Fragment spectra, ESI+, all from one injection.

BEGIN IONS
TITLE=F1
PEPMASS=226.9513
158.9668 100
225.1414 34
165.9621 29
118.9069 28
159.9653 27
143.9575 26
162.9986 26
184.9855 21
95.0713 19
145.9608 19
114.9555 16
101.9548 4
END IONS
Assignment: Reads as inorganic or metal-containing ion. (p = 0.65). tR 595 s.

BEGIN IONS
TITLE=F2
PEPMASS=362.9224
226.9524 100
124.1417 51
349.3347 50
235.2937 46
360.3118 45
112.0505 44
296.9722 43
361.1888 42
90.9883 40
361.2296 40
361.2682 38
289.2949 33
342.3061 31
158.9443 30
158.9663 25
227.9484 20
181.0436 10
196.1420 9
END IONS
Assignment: Reads as inorganic or metal-containing ion. A better scan would help confirm this. (p = 0.77). tR 555 s.

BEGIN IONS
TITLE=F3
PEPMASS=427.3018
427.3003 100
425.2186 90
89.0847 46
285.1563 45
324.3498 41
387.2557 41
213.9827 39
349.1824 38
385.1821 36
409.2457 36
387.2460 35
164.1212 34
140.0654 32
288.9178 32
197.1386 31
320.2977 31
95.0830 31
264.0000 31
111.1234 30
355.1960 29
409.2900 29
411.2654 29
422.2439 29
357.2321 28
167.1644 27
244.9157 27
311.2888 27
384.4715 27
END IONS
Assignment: Best ion formula, uncertain: C22H44NaO6+. Another ion of the same compound would help confirm this. Much of the strong signal is not assigned to this ion. tR 436 s.

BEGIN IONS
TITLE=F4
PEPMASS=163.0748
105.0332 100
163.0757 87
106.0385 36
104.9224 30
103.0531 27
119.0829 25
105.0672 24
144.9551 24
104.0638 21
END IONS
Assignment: Tentatively Benzoylacetone, CC(=O)CC(=O)c1ccccc1 (C10H10O2, [M+H]+). tR 277 s.

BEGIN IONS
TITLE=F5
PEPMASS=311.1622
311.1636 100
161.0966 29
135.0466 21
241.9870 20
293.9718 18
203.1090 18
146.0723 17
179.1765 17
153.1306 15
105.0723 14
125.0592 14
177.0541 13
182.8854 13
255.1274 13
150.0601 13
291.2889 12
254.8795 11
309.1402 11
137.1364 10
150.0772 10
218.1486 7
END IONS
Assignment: Likely Avobenzone, COc1ccc(C(=O)CC(=O)c2ccc(C(C)(C)C)cc2)cc1 or a close isomer (C20H22O3, [M+H]+). Much of the strong signal is not assigned to this ion. tR 455 s.

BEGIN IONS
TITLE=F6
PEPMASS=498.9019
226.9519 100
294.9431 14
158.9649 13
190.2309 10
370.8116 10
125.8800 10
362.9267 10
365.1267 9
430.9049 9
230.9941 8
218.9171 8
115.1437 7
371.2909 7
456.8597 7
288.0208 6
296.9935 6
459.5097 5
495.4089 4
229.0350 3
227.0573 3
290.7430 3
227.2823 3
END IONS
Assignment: Reads as inorganic or metal-containing ion. A better scan would help confirm this. (p = 0.63). tR 591 s.

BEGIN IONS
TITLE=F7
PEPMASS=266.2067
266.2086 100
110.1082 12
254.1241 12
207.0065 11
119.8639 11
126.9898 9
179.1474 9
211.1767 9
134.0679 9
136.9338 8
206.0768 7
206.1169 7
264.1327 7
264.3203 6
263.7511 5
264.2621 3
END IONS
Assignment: Best ion formula, uncertain: C14H29NNaO2+. Another ion of the same compound would help confirm this. tR 344 s.

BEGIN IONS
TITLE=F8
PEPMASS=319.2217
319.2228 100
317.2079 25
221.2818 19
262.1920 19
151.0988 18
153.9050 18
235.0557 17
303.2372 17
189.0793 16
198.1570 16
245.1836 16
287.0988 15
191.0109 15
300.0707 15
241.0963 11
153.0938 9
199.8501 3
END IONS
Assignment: Best ion formula, uncertain: C18H32NaO3+. Another ion of the same compound would help confirm this. Much of the strong signal is not assigned to this ion. tR 404 s.

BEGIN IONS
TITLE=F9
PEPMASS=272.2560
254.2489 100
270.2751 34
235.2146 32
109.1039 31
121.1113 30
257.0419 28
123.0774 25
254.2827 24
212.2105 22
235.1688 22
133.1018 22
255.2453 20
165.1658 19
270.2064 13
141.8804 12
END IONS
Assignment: Best ion formula, uncertain: C16H34NO2+. A better scan would help confirm this. Much of the strong signal is not assigned to this ion. tR 317 s.

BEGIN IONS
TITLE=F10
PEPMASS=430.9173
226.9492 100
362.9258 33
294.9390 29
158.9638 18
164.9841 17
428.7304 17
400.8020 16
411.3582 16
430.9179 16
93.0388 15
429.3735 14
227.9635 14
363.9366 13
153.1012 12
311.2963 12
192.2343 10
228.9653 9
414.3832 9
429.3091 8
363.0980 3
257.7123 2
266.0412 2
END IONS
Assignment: Reads as inorganic or metal-containing ion. (p = 0.65). tR 553 s.

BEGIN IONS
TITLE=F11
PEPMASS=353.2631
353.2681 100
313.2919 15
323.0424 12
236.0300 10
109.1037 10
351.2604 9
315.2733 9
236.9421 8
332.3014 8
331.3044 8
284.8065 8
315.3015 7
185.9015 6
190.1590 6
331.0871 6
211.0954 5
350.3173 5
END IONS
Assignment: Ion formula C19H38NaO4+; adduct and structure open. Another ion of the same compound would help confirm this. tR 450 s.

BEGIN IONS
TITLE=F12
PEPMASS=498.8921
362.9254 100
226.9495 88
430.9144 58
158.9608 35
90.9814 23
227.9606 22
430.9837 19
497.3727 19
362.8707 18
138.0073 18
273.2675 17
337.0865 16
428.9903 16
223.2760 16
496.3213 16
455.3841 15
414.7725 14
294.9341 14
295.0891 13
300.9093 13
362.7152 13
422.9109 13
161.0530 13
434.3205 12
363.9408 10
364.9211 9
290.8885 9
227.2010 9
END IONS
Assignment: Reads as inorganic or metal-containing ion. (p = 0.65). tR 593 s.

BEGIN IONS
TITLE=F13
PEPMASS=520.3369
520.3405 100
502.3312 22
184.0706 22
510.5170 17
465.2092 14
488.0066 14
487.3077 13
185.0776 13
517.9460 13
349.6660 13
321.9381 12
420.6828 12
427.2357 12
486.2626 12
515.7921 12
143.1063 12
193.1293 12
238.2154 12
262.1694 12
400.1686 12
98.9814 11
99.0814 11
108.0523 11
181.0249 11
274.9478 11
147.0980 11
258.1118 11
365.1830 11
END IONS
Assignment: Best ion formula, uncertain: C26H51NO7P+. A better scan would help confirm this. tR 364 s.

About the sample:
Sample origin: Homo sapiens
Mass spectrometer: maXis
Preparation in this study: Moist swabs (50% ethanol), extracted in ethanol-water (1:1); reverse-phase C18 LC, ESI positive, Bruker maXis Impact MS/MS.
Material: skin swab
Method: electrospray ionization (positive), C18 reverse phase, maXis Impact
Clinical group: healthy
Extract: ethanol-water (1:1)
Study: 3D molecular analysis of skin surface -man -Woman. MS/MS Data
